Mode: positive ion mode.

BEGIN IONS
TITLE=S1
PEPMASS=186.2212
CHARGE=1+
41.0388 166 C3H5+ (C9H23N lost)
43.0540 16
46.0654 61 C2H8N+ (C10H20 lost)
51.9404 20
55.0541 50 C4H7+ (C8H21N lost)
57.0711 280
70.0632 50
70.9584 71
74.0963 112 C4H12N+ (C8H16 lost)
84.0449 22
84.0907 32
84.9596 42
86.0981 31
88.1113 35 C5H14N+ (C7H14 lost)
98.0657 36
106.9574 28
108.9688 45
110.9679 18
115.0523 59
128.1407 108
130.1584 679 C8H20N+ (C4H8 lost)
140.9078 24
153.0678 45
154.0706 29
155.0127 47
158.1033 58
171.0763 20
186.2213 999 C12H28N+ precursor
END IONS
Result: The ion is C12H28N+. This scan alone may not settle the call. (p = 0.97).

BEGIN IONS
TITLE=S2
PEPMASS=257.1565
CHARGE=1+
41.0392 240 C3H5+
43.0172 69 C2H3O+
43.0549 199 C3H7+
55.0542 532 C4H7+
57.0700 166 C4H9+
61.0108 224 C2H5S+ (C12H20O2 lost)
67.0543 222 C5H7+ (C9H18O2S lost)
69.0694 763 C5H9+ (C9H16O2S lost)
79.0534 113 C6H7+ (C8H18O2S lost)
81.0700 999 C6H9+ (C8H16O2S lost)
83.0856 162 C6H11+ (C8H14O2S lost)
85.0094 193
91.0537 152 C7H7+ (C7H18O2S lost)
93.0697 84 C7H9+ (C7H16O2S lost)
95.0458 70
95.0860 830 C7H11+ (C7H14O2S lost)
97.0651 78 C6H9O+ (C8H16OS lost)
99.0247 92
105.0709 117
107.0834 107
116.1054 86
119.0848 300 C9H11+ (C5H14O2S lost)
133.0980 106
135.8706 75
137.1306 109
147.1161 141 C11H15+ (C3H10O2S lost)
169.1037 301 C10H17S+ (C4H8O2 lost)
183.1197 79 C11H19S+ (C3H6O2 lost)
END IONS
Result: Best ion formula, uncertain: C14H25O2S+. (p = 0.72).

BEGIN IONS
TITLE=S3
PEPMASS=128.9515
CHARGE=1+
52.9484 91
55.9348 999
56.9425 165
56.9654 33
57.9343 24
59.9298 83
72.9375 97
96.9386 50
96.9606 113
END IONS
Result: Likely inorganic or metal-containing ion. (p = 0.80).

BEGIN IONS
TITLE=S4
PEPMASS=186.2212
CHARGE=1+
41.0388 276 C3H5+ (C9H23N lost)
43.0182 105
56.9398 13
57.0694 471 C4H9+ (C8H19N lost)
70.0722 52
72.9389 12
74.0970 380 C4H12N+ (C8H16 lost)
79.9463 58
83.0505 60
84.0785 85
84.9533 73
85.9437 32
86.0947 49
93.0580 84
97.9788 36
98.9535 12
106.0594 16
111.9011 70
114.9642 103
128.0800 51
128.1435 19
129.0667 39
130.1584 508 C8H20N+ (C4H8 lost)
131.1610 53
138.9821 66
141.9408 40
145.1026 17
186.2205 999 C12H28N+ precursor
END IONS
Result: Best ion formula, uncertain: C12H28N+. This spectrum alone may not be enough to confirm it. (p = 0.84).

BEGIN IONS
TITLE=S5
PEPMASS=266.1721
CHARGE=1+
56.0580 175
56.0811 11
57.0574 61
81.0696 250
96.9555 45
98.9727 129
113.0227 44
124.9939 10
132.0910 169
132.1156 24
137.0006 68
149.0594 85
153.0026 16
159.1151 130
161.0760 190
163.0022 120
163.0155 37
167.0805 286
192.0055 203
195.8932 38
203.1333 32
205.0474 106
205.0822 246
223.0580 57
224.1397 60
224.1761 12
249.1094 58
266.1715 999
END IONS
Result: Small ions: 81.0696 C6H9+.

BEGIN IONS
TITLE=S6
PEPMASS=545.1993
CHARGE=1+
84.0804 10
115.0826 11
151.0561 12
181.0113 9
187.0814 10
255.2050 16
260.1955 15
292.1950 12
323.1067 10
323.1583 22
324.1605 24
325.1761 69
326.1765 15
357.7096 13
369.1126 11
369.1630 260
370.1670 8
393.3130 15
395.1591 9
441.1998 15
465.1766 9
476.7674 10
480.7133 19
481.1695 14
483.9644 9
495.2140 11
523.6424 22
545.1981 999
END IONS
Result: Best ion formula, uncertain: C26H34NaO11+. This ion alone may not settle the call.

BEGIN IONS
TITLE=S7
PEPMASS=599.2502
213.0997 48
233.1269 25 C13H17N2O2+
273.1218 34 C15H17N2O3+
282.0963 28 C13H16NO6+
285.1209 46
287.1337 36 C11H19N4O5+
291.0851 31 C15H15O6+
299.1371 603 C17H19N2O3+
300.1415 91
301.1125 51 C11H17N4O6+
313.1174 94 C17H17N2O4+
325.1156 76 C15H19NO7+•
327.1331 121 C18H19N2O4+
332.1743 35 C21H22N3O+
351.1667 30
409.1317 26
483.2036 25
495.2373 35
498.2208 109
499.2291 117
526.2131 30
545.7782 30
546.0440 26
546.2241 33 C30H32N3O7+ (C3H3N lost)
581.2358 199 C33H33N4O6+ (H2O lost)
583.2498 34
584.2632 33
599.2462 999 C33H35N4O7+ precursor
END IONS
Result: C33H35N4O7+; most likely C33H34N4O7 as [M+H]+. No structure assigned. (p = 0.76).

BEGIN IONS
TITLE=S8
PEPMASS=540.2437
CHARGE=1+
70.0662 35
74.0960 35
152.1432 23
159.0257 21
179.1051 45
197.1572 21
243.1388 54
263.1105 20
263.1370 29
265.1547 26
283.1687 633 C19H23O2+
284.1701 99
285.1817 33
292.1046 27
301.1789 95 C19H25O3+
311.1638 24
322.1908 23
329.1747 204 C20H25O4+
347.1842 999 C20H27O5+ (C6H11NO6 lost)
348.1838 76
364.1918 28
364.2506 30
365.1947 25
365.2271 39
405.0072 38
459.2003 617 C25H31O8+ (CH7NO3 lost)
460.2003 118
534.9200 30
END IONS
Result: Best ion formula, uncertain: C26H38NO11+. (p = 0.70).

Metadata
Organism or sample type: Homo sapiens
Instrument: 6545 Q-TOF LC/MS
Dataset: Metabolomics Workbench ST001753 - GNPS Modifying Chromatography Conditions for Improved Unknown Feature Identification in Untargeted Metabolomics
